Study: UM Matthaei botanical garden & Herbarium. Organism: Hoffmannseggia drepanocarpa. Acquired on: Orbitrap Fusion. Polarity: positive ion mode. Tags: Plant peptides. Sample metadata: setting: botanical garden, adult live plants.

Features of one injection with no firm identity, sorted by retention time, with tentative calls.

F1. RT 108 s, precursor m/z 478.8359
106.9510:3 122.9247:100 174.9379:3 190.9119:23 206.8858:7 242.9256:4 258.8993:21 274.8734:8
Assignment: Reads as inorganic or metal-containing ion. (p = 0.80)

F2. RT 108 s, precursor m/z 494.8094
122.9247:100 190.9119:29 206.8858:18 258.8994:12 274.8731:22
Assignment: Reads as inorganic or metal-containing ion. (p = 0.80)

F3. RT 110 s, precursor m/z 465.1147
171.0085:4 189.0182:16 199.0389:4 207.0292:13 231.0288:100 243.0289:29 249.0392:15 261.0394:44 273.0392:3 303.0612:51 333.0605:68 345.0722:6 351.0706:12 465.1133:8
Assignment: Losses from the precursor: C6H10O5 to 303.0612. Ranked ion formulas (unconfirmed): C20H21N2O11+, score 0.52; C21H25N2O6S2+, score 0.12. If right, neutral C20H20N2O11, [M+H]+. Assuming C20H21N2O11+: main product ions: 351.0706 C16H15O9+, 345.0722 C16H13N2O7+, 333.0605 C16H13O8+, 303.0612 C14H11N2O6+, 261.0394 C13H9O6+, 249.0392 C12H9O6+, 243.0289 C13H7O5+, 231.0288 C12H7O5+, 207.0292 C10H7O5+, 199.0389 C12H7O3+.

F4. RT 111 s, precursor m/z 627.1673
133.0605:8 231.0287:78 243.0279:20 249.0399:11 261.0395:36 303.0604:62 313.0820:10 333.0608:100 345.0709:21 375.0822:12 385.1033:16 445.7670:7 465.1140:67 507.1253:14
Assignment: Losses from the precursor: C6H10O5 to 465.1140, C12H20O10 to 303.0604. Ranked ion formulas (unconfirmed): C26H31N2O16+, score 0.32.

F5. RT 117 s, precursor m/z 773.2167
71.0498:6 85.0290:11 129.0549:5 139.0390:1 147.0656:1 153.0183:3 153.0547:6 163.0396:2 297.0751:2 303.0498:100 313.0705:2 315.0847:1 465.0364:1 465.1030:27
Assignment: Ion C33H41O21+, likely [M+H]+ of C33H40O21; structure open. Class: Flavonoids. (p = 1.00).
Peak formulas, by exact mass: 71.0498 C4H7O+ | 85.0290 C4H5O2+ | 129.0549 C6H9O3+ | 153.0547 C8H9O3+ | 303.0498 C15H11O7+ | 465.1030 C21H21O12+
Possible structures for C33H40O21 [M+H]+ (probability): CC1OC(OC2C(Oc3c(-c4ccc(O)c(O)c4)oc4cc(OC5OC(CO)C(O)C(O)C5O)cc(O)c4c3=O)OC(CO)C(O)C2O)C(O)C(O)C1O: 0.08 | CC1OC(OCC2OC(Oc3c(-c4ccc(O)cc4)oc4cc(O)c(OC5OC(CO)C(O)C(O)C5O)c(O)c4c3=O)C(O)C(O)C2O)C(O)C(O)C1O: 0.04 | CC1OC(OCC2OC(Oc3cc(O)c4c(=O)c(OC5OC(CO)C(O)C(O)C5O)c(-c5ccc(O)c(O)c5)oc4c3)C(O)C(O)C2O)C(O)C(O)C1O: 0.03 | other: 0.85

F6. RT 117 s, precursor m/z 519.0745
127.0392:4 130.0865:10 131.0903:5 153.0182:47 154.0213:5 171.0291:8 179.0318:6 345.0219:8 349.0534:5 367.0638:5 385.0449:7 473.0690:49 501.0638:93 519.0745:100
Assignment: Tentatively O=C(Oc1cc(C(=O)OC2CC(O)(C(=O)O)CC(O)C2O)cc(O)c1O)c1cc(O)c(O)c(O)c1 or a related isomer (C21H20O14, [M+Na]+). (p = 0.50).
Peak formulas, by exact mass: 127.0392 C6H7O3+ | 153.0182 C7H5O4+ | 171.0291 C7H7O5+ | 179.0318 C7H8NaO4+ | 345.0219 C14H10NaO9+ | 349.0534 C14H14NaO9+ | 367.0638 C14H16NaO10+ | 473.0690 C20H18NaO12+ loss of CH2O2 | 501.0638 C21H18NaO13+ loss of H2O | 519.0745 C21H20NaO14+ (precursor)
Possible structures for C21H20O14 [M+Na]+ (probability): O=C(Oc1cc(C(=O)OC2CC(O)(C(=O)O)CC(O)C2O)cc(O)c1O)c1cc(O)c(O)c(O)c1: 0.15 | O=C(Oc1c(O)cc(C(=O)OC2CC(O)(C(=O)O)CC(O)C2O)cc1O)c1cc(O)c(O)c(O)c1: 0.11 | 3,4-di-O-galloylquinic acid, O=C(OC1CC(O)(C(=O)O)CC(O)C1OC(=O)c1cc(O)c(O)c(O)c1)c1cc(O)c(O)c(O)c1: 0.05 | O=C(OC1CC(O)(C(=O)O)CC(OC(=O)c2cc(O)c(O)c(O)c2)C1O)c1cc(O)c(O)c(O)c1: 0.03 | other: 0.66

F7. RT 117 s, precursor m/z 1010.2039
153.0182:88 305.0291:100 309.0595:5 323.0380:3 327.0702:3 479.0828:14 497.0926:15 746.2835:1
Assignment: Ion C42H44NO28+, likely [M+NH4]+ of C42H40O28; structure open. (p = 0.78).
Peak formulas, by exact mass: 153.0182 C7H5O4+ | 305.0291 C14H9O8+ | 309.0595 C14H13O8+ | 479.0828 C21H19O13+ | 497.0926 C21H21O14+

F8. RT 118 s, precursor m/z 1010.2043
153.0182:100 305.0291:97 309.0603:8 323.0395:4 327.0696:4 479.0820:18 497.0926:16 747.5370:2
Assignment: Ion C42H44NO28+, likely [M+NH4]+ of C42H40O28; structure open. (p = 0.78).
Peak formulas, by exact mass: 153.0182 C7H5O4+ | 305.0291 C14H9O8+ | 309.0603 C14H13O8+ | 323.0395 C14H11O9+ | 479.0820 C21H19O13+ | 497.0926 C21H21O14+

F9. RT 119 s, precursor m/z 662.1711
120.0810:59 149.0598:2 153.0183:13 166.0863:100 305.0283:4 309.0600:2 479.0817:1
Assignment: Ranked ion formulas (unconfirmed): C30H32NO16+, score 0.87. If right, neutral C30H28O16, [M+NH4]+. Assuming C30H32NO16+: fragment formulas: 305.0283 C14H9O8+, 166.0863 C9H12NO2+, 153.0183 C7H5O4+.

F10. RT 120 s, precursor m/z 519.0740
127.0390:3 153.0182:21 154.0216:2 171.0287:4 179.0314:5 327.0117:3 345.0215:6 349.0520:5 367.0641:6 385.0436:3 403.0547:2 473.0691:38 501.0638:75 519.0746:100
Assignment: Tentatively O=C(Oc1cc(C(=O)OC2CC(O)(C(=O)O)CC(O)C2O)cc(O)c1O)c1cc(O)c(O)c(O)c1 or a related isomer (C21H20O14, [M+Na]+). (p = 0.51).
Peak formulas, by exact mass: 153.0182 C7H5O4+ | 171.0287 C7H7O5+ | 179.0314 C7H8NaO4+ | 345.0215 C14H10NaO9+ | 349.0520 C14H14NaO9+ | 367.0641 C14H16NaO10+ | 473.0691 C20H18NaO12+ loss of CH2O2 | 501.0638 C21H18NaO13+ loss of H2O | 519.0746 C21H20NaO14+ (precursor)
Possible structures for C21H20O14 [M+Na]+ (probability): O=C(Oc1cc(C(=O)OC2CC(O)(C(=O)O)CC(O)C2O)cc(O)c1O)c1cc(O)c(O)c(O)c1: 0.16 | O=C(Oc1c(O)cc(C(=O)OC2CC(O)(C(=O)O)CC(O)C2O)cc1O)c1cc(O)c(O)c(O)c1: 0.11 | 3,4-di-O-galloylquinic acid, O=C(OC1CC(O)(C(=O)O)CC(O)C1OC(=O)c1cc(O)c(O)c(O)c1)c1cc(O)c(O)c(O)c1: 0.05 | O=C(OC1CC(O)(C(=O)O)CC(OC(=O)c2cc(O)c(O)c(O)c2)C1O)c1cc(O)c(O)c(O)c1: 0.03 | other: 0.65

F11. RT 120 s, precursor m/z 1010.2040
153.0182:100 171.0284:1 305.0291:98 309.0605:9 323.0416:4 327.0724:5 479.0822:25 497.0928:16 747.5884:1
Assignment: Ion C42H44NO28+, likely [M+NH4]+ of C42H40O28; structure open. (p = 0.78).
Peak formulas, by exact mass: 153.0182 C7H5O4+ | 305.0291 C14H9O8+ | 309.0605 C14H13O8+ | 327.0724 C14H15O9+ | 479.0822 C21H19O13+ | 497.0928 C21H21O14+

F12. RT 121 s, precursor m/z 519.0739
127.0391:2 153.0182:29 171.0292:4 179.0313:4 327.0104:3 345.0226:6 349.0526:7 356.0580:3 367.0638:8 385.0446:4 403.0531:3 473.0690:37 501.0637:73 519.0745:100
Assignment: Tentatively O=C(Oc1cc(C(=O)OC2CC(O)(C(=O)O)CC(O)C2O)cc(O)c1O)c1cc(O)c(O)c(O)c1 or a related isomer (C21H20O14, [M+Na]+). (p = 0.50).
Peak formulas, by exact mass: 153.0182 C7H5O4+ | 171.0292 C7H7O5+ | 179.0313 C7H8NaO4+ | 345.0226 C14H10NaO9+ | 349.0526 C14H14NaO9+ | 367.0638 C14H16NaO10+ | 473.0690 C20H18NaO12+ loss of CH2O2 | 501.0637 C21H18NaO13+ loss of H2O | 519.0745 C21H20NaO14+ (precursor)
Possible structures for C21H20O14 [M+Na]+ (probability): O=C(Oc1cc(C(=O)OC2CC(O)(C(=O)O)CC(O)C2O)cc(O)c1O)c1cc(O)c(O)c(O)c1: 0.16 | O=C(Oc1c(O)cc(C(=O)OC2CC(O)(C(=O)O)CC(O)C2O)cc1O)c1cc(O)c(O)c(O)c1: 0.11 | 3,4-di-O-galloylquinic acid, O=C(OC1CC(O)(C(=O)O)CC(O)C1OC(=O)c1cc(O)c(O)c(O)c1)c1cc(O)c(O)c(O)c1: 0.05 | O=C(OC1CC(O)(C(=O)O)CC(OC(=O)c2cc(O)c(O)c(O)c2)C1O)c1cc(O)c(O)c(O)c1: 0.03 | other: 0.65

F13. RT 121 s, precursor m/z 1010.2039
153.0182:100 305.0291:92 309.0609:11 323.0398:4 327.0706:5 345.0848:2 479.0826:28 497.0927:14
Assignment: Ion C42H44NO28+, likely [M+NH4]+ of C42H40O28; structure open. (p = 0.78).
Peak formulas, by exact mass: 153.0182 C7H5O4+ | 305.0291 C14H9O8+ | 309.0609 C14H13O8+ | 323.0398 C14H11O9+ | 327.0706 C14H15O9+ | 479.0826 C21H19O13+ | 497.0927 C21H21O14+

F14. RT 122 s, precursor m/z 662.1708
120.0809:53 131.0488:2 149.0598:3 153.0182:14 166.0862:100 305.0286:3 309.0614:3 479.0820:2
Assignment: Ranked ion formulas (unconfirmed): C30H32NO16+, score 0.85. If right, neutral C30H28O16, [M+NH4]+. Assuming C30H32NO16+: peaks explained: 166.0862 C9H12NO2+, 153.0182 C7H5O4+.

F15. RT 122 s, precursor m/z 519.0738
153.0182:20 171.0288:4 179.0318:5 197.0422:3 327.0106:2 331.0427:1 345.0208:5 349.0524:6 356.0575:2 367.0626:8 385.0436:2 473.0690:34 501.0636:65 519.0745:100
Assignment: Tentatively O=C(Oc1cc(C(=O)OC2CC(O)(C(=O)O)CC(O)C2O)cc(O)c1O)c1cc(O)c(O)c(O)c1 or a related isomer (C21H20O14, [M+Na]+). (p = 0.51).
Peak formulas, by exact mass: 153.0182 C7H5O4+ | 171.0288 C7H7O5+ | 179.0318 C7H8NaO4+ | 345.0208 C14H10NaO9+ | 349.0524 C14H14NaO9+ | 367.0626 C14H16NaO10+ | 473.0690 C20H18NaO12+ loss of CH2O2 | 501.0636 C21H18NaO13+ loss of H2O | 519.0745 C21H20NaO14+ (precursor)
Possible structures for C21H20O14 [M+Na]+ (probability): O=C(Oc1cc(C(=O)OC2CC(O)(C(=O)O)CC(O)C2O)cc(O)c1O)c1cc(O)c(O)c(O)c1: 0.16 | O=C(Oc1c(O)cc(C(=O)OC2CC(O)(C(=O)O)CC(O)C2O)cc1O)c1cc(O)c(O)c(O)c1: 0.11 | 3,4-di-O-galloylquinic acid, O=C(OC1CC(O)(C(=O)O)CC(O)C1OC(=O)c1cc(O)c(O)c(O)c1)c1cc(O)c(O)c(O)c1: 0.05 | O=C(OC1CC(O)(C(=O)O)CC(OC(=O)c2cc(O)c(O)c(O)c2)C1O)c1cc(O)c(O)c(O)c1: 0.03 | other: 0.65

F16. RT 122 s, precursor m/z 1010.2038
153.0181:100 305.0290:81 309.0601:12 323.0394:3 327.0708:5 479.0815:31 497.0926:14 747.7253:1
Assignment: Ion C42H44NO28+, likely [M+NH4]+ of C42H40O28; structure open. (p = 0.78).
Peak formulas, by exact mass: 153.0181 C7H5O4+ | 305.0290 C14H9O8+ | 309.0601 C14H13O8+ | 327.0708 C14H15O9+ | 479.0815 C21H19O13+ | 497.0926 C21H21O14+

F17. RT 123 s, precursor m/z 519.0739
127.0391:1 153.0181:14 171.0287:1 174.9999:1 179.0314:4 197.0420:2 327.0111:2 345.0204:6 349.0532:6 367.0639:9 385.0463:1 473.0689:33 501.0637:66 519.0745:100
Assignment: Tentatively O=C(Oc1cc(C(=O)OC2CC(O)(C(=O)O)CC(O)C2O)cc(O)c1O)c1cc(O)c(O)c(O)c1 or a related isomer (C21H20O14, [M+Na]+). (p = 0.51).
Peak formulas, by exact mass: 153.0181 C7H5O4+ | 179.0314 C7H8NaO4+ | 345.0204 C14H10NaO9+ | 349.0532 C14H14NaO9+ | 367.0639 C14H16NaO10+ | 473.0689 C20H18NaO12+ loss of CH2O2 | 501.0637 C21H18NaO13+ loss of H2O | 519.0745 C21H20NaO14+ (precursor)
Possible structures for C21H20O14 [M+Na]+ (probability): O=C(Oc1cc(C(=O)OC2CC(O)(C(=O)O)CC(O)C2O)cc(O)c1O)c1cc(O)c(O)c(O)c1: 0.16 | O=C(Oc1c(O)cc(C(=O)OC2CC(O)(C(=O)O)CC(O)C2O)cc1O)c1cc(O)c(O)c(O)c1: 0.11 | 3,4-di-O-galloylquinic acid, O=C(OC1CC(O)(C(=O)O)CC(O)C1OC(=O)c1cc(O)c(O)c(O)c1)c1cc(O)c(O)c(O)c1: 0.05 | O=C(OC1CC(O)(C(=O)O)CC(OC(=O)c2cc(O)c(O)c(O)c2)C1O)c1cc(O)c(O)c(O)c1: 0.03 | other: 0.65

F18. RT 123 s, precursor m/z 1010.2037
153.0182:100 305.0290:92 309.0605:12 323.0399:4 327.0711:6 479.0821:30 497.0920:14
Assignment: Ion C42H44NO28+, likely [M+NH4]+ of C42H40O28; structure open. (p = 0.78).
Peak formulas, by exact mass: 153.0182 C7H5O4+ | 305.0290 C14H9O8+ | 309.0605 C14H13O8+ | 323.0399 C14H11O9+ | 327.0711 C14H15O9+ | 479.0821 C21H19O13+ | 497.0920 C21H21O14+

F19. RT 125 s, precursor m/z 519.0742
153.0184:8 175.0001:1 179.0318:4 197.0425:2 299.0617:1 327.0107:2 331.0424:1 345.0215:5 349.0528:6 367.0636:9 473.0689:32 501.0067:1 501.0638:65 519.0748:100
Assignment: Tentatively O=C(Oc1cc(C(=O)OC2CC(O)(C(=O)O)CC(O)C2O)cc(O)c1O)c1cc(O)c(O)c(O)c1 or a related isomer (C21H20O14, [M+Na]+). (p = 0.51).
Peak formulas, by exact mass: 153.0184 C7H5O4+ | 179.0318 C7H8NaO4+ | 345.0215 C14H10NaO9+ | 349.0528 C14H14NaO9+ | 367.0636 C14H16NaO10+ | 473.0689 C20H18NaO12+ loss of CH2O2 | 501.0638 C21H18NaO13+ loss of H2O | 519.0748 C21H20NaO14+ (precursor)
Possible structures for C21H20O14 [M+Na]+ (probability): O=C(Oc1cc(C(=O)OC2CC(O)(C(=O)O)CC(O)C2O)cc(O)c1O)c1cc(O)c(O)c(O)c1: 0.16 | O=C(Oc1c(O)cc(C(=O)OC2CC(O)(C(=O)O)CC(O)C2O)cc1O)c1cc(O)c(O)c(O)c1: 0.11 | 3,4-di-O-galloylquinic acid, O=C(OC1CC(O)(C(=O)O)CC(O)C1OC(=O)c1cc(O)c(O)c(O)c1)c1cc(O)c(O)c(O)c1: 0.05 | O=C(OC1CC(O)(C(=O)O)CC(OC(=O)c2cc(O)c(O)c(O)c2)C1O)c1cc(O)c(O)c(O)c1: 0.03 | other: 0.65

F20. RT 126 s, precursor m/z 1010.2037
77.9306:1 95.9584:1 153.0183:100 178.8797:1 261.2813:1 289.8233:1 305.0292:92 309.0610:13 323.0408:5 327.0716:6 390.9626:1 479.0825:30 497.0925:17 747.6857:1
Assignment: Ion C42H44NO28+, likely [M+NH4]+ of C42H40O28; structure open. (p = 0.78).
Peak formulas, by exact mass: 153.0183 C7H5O4+ | 305.0292 C14H9O8+ | 309.0610 C14H13O8+ | 323.0408 C14H11O9+ | 327.0716 C14H15O9+ | 479.0825 C21H19O13+ | 497.0925 C21H21O14+

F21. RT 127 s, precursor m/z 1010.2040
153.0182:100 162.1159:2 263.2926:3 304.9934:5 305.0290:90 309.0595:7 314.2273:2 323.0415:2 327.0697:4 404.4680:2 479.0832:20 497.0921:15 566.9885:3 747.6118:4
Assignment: Ion C42H44NO28+, likely [M+NH4]+ of C42H40O28; structure open. (p = 0.78).
Peak formulas, by exact mass: 153.0182 C7H5O4+ | 305.0290 C14H9O8+ | 309.0595 C14H13O8+ | 479.0832 C21H19O13+ | 497.0921 C21H21O14+

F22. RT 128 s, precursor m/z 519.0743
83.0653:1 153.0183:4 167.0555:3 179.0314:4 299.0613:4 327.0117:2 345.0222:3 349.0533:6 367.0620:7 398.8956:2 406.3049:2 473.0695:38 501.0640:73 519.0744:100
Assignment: Tentatively O=C(Oc1cc(C(=O)OC2CC(O)(C(=O)O)CC(O)C2O)cc(O)c1O)c1cc(O)c(O)c(O)c1 or a related isomer (C21H20O14, [M+Na]+). (p = 0.51).
Peak formulas, by exact mass: 153.0183 C7H5O4+ | 179.0314 C7H8NaO4+ | 299.0613 C9H15O11+ | 345.0222 C14H10NaO9+ | 349.0533 C14H14NaO9+ | 473.0695 C20H18NaO12+ loss of CH2O2 | 501.0640 C21H18NaO13+ loss of H2O | 519.0744 C21H20NaO14+ (precursor)
Possible structures for C21H20O14 [M+Na]+ (probability): O=C(Oc1cc(C(=O)OC2CC(O)(C(=O)O)CC(O)C2O)cc(O)c1O)c1cc(O)c(O)c(O)c1: 0.16 | O=C(Oc1c(O)cc(C(=O)OC2CC(O)(C(=O)O)CC(O)C2O)cc1O)c1cc(O)c(O)c(O)c1: 0.11 | 3,4-di-O-galloylquinic acid, O=C(OC1CC(O)(C(=O)O)CC(O)C1OC(=O)c1cc(O)c(O)c(O)c1)c1cc(O)c(O)c(O)c1: 0.05 | O=C(OC1CC(O)(C(=O)O)CC(OC(=O)c2cc(O)c(O)c(O)c2)C1O)c1cc(O)c(O)c(O)c1: 0.03 | other: 0.65

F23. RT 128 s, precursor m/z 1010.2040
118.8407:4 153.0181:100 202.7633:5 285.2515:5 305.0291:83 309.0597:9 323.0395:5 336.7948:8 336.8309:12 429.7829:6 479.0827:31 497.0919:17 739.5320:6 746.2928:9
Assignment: Ion C42H44NO28+, likely [M+NH4]+ of C42H40O28; structure open. (p = 0.77).
Peak formulas, by exact mass: 153.0181 C7H5O4+ | 305.0291 C14H9O8+ | 309.0597 C14H13O8+ | 323.0395 C14H11O9+ | 479.0827 C21H19O13+ | 497.0919 C21H21O14+

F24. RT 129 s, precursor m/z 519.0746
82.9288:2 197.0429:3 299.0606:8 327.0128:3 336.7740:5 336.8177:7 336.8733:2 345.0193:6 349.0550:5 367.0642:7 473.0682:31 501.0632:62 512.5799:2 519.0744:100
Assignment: Tentatively O=C(Oc1cc(C(=O)OC2CC(O)(C(=O)O)CC(O)C2O)cc(O)c1O)c1cc(O)c(O)c(O)c1 or a related isomer (C21H20O14, [M+Na]+). (p = 0.50).
Peak formulas, by exact mass: 197.0429 C7H10NaO5+ | 299.0606 C9H15O11+ | 367.0642 C14H16NaO10+ | 473.0682 C20H18NaO12+ loss of CH2O2 | 501.0632 C21H18NaO13+ loss of H2O | 519.0744 C21H20NaO14+ (precursor)
Possible structures for C21H20O14 [M+Na]+ (probability): O=C(Oc1cc(C(=O)OC2CC(O)(C(=O)O)CC(O)C2O)cc(O)c1O)c1cc(O)c(O)c(O)c1: 0.15 | O=C(Oc1c(O)cc(C(=O)OC2CC(O)(C(=O)O)CC(O)C2O)cc1O)c1cc(O)c(O)c(O)c1: 0.11 | 3,4-di-O-galloylquinic acid, O=C(OC1CC(O)(C(=O)O)CC(O)C1OC(=O)c1cc(O)c(O)c(O)c1)c1cc(O)c(O)c(O)c1: 0.05 | O=C(OC1CC(O)(C(=O)O)CC(OC(=O)c2cc(O)c(O)c(O)c2)C1O)c1cc(O)c(O)c(O)c1: 0.03 | other: 0.66

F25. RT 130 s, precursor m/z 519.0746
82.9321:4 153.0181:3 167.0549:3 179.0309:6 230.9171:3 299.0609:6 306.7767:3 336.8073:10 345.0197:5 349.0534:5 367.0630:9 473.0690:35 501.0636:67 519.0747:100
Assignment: Tentatively O=C(Oc1cc(C(=O)OC2CC(O)(C(=O)O)CC(O)C2O)cc(O)c1O)c1cc(O)c(O)c(O)c1 or a related isomer (C21H20O14, [M+Na]+). (p = 0.50).
Peak formulas, by exact mass: 153.0181 C7H5O4+ | 167.0549 C5H11O6+ | 179.0309 C7H8NaO4+ | 299.0609 C9H15O11+ | 349.0534 C14H14NaO9+ | 367.0630 C14H16NaO10+ | 473.0690 C20H18NaO12+ loss of CH2O2 | 501.0636 C21H18NaO13+ loss of H2O | 519.0747 C21H20NaO14+ (precursor)
Possible structures for C21H20O14 [M+Na]+ (probability): O=C(Oc1cc(C(=O)OC2CC(O)(C(=O)O)CC(O)C2O)cc(O)c1O)c1cc(O)c(O)c(O)c1: 0.16 | O=C(Oc1c(O)cc(C(=O)OC2CC(O)(C(=O)O)CC(O)C2O)cc1O)c1cc(O)c(O)c(O)c1: 0.11 | 3,4-di-O-galloylquinic acid, O=C(OC1CC(O)(C(=O)O)CC(O)C1OC(=O)c1cc(O)c(O)c(O)c1)c1cc(O)c(O)c(O)c1: 0.05 | O=C(OC1CC(O)(C(=O)O)CC(OC(=O)c2cc(O)c(O)c(O)c2)C1O)c1cc(O)c(O)c(O)c1: 0.03 | other: 0.65

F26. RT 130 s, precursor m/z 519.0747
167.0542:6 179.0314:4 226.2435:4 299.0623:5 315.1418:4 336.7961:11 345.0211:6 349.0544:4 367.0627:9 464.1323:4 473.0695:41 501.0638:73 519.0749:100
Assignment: Tentatively O=C(Oc1cc(C(=O)OC2CC(O)(C(=O)O)CC(O)C2O)cc(O)c1O)c1cc(O)c(O)c(O)c1 or a related isomer (C21H20O14, [M+Na]+). (p = 0.50).
Peak formulas, by exact mass: 167.0542 C5H11O6+ | 179.0314 C7H8NaO4+ | 299.0623 C9H15O11+ | 345.0211 C14H10NaO9+ | 367.0627 C14H16NaO10+ | 473.0695 C20H18NaO12+ loss of CH2O2 | 501.0638 C21H18NaO13+ loss of H2O | 519.0749 C21H20NaO14+ (precursor)
Possible structures for C21H20O14 [M+Na]+ (probability): O=C(Oc1cc(C(=O)OC2CC(O)(C(=O)O)CC(O)C2O)cc(O)c1O)c1cc(O)c(O)c(O)c1: 0.16 | O=C(Oc1c(O)cc(C(=O)OC2CC(O)(C(=O)O)CC(O)C2O)cc1O)c1cc(O)c(O)c(O)c1: 0.11 | 3,4-di-O-galloylquinic acid, O=C(OC1CC(O)(C(=O)O)CC(O)C1OC(=O)c1cc(O)c(O)c(O)c1)c1cc(O)c(O)c(O)c1: 0.05 | O=C(OC1CC(O)(C(=O)O)CC(OC(=O)c2cc(O)c(O)c(O)c2)C1O)c1cc(O)c(O)c(O)c1: 0.03 | other: 0.65

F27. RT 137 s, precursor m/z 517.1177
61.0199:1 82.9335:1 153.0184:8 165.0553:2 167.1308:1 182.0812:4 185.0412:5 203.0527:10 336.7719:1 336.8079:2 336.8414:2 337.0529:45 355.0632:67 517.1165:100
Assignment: Ion C19H26NaO15+, likely [M+Na]+ of C19H26O15; structure open. (p = 0.79).
Peak formulas, by exact mass: 153.0184 C7H5O4+ | 203.0527 C6H12NaO6+ | 337.0529 C13H14NaO9+ | 355.0632 C13H16NaO10+ | 517.1165 C19H26NaO15+ (precursor)
Possible structures for C19H26O15 [M+Na]+ (probability): 2-O-Galloylsucrose, O=C(OC1C(OC2(CO)OC(CO)C(O)C2O)OC(CO)C(O)C1O)c1cc(O)c(O)c(O)c1: 0.14 | 1a(2)-O-Galloylsucrose, O=C(OCC1(OC2OC(CO)C(O)C(O)C2O)OC(CO)C(O)C1O)c1cc(O)c(O)c(O)c1: 0.11 | 6a(2)-O-Galloylsucrose, O=C(OCC1OC(CO)(OC2OC(CO)C(O)C(O)C2O)C(O)C1O)c1cc(O)c(O)c(O)c1: 0.05 | O=C(OC1C(CO)OC(CO)(OC2OC(CO)C(O)C(O)C2O)C1O)c1cc(O)c(O)c(O)c1: 0.05 | other: 0.65

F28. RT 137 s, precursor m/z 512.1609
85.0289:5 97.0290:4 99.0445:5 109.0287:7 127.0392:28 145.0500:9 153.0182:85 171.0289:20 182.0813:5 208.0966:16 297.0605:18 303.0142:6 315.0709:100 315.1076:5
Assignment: Tentatively 6-O-Galloylsucrose, O=C(OCC1OC(OC2(CO)OC(CO)C(O)C2O)C(O)C(O)C1O)c1cc(O)c(O)c(O)c1 or a related isomer (C19H26O15, [M+NH4]+). (p = 0.52).
Peak formulas, by exact mass: 85.0289 C4H5O2+ | 99.0445 C5H7O2+ | 109.0287 C6H5O2+ | 127.0392 C6H7O3+ | 145.0500 C6H9O4+ | 153.0182 C7H5O4+ | 171.0289 C7H7O5+ | 182.0813 C9H12NO3+ | 208.0966 C11H14NO3+ | 315.0709 C13H15O9+ | 315.1076 C14H19O8+
Possible structures for C19H26O15 [M+NH4]+ (probability): 6-O-Galloylsucrose, O=C(OCC1OC(OC2(CO)OC(CO)C(O)C2O)C(O)C(O)C1O)c1cc(O)c(O)c(O)c1: 0.15 | 6a(2)-O-Galloylsucrose, O=C(OCC1OC(CO)(OC2OC(CO)C(O)C(O)C2O)C(O)C1O)c1cc(O)c(O)c(O)c1: 0.04 | other: 0.81

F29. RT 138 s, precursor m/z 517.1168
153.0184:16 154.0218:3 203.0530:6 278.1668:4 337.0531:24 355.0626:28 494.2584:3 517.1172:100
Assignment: Ion C19H26NaO15+, likely [M+Na]+ of C19H26O15; structure open. (p = 0.78).
Peak formulas, by exact mass: 153.0184 C7H5O4+ | 203.0530 C6H12NaO6+ | 337.0531 C13H14NaO9+ | 355.0626 C13H16NaO10+ | 517.1172 C19H26NaO15+ (precursor)
Possible structures for C19H26O15 [M+Na]+ (probability): 2-O-Galloylsucrose, O=C(OC1C(OC2(CO)OC(CO)C(O)C2O)OC(CO)C(O)C1O)c1cc(O)c(O)c(O)c1: 0.14 | 1a(2)-O-Galloylsucrose, O=C(OCC1(OC2OC(CO)C(O)C(O)C2O)OC(CO)C(O)C1O)c1cc(O)c(O)c(O)c1: 0.11 | 6a(2)-O-Galloylsucrose, O=C(OCC1OC(CO)(OC2OC(CO)C(O)C(O)C2O)C(O)C1O)c1cc(O)c(O)c(O)c1: 0.05 | O=C(OC1C(CO)OC(CO)(OC2OC(CO)C(O)C(O)C2O)C1O)c1cc(O)c(O)c(O)c1: 0.05 | other: 0.65
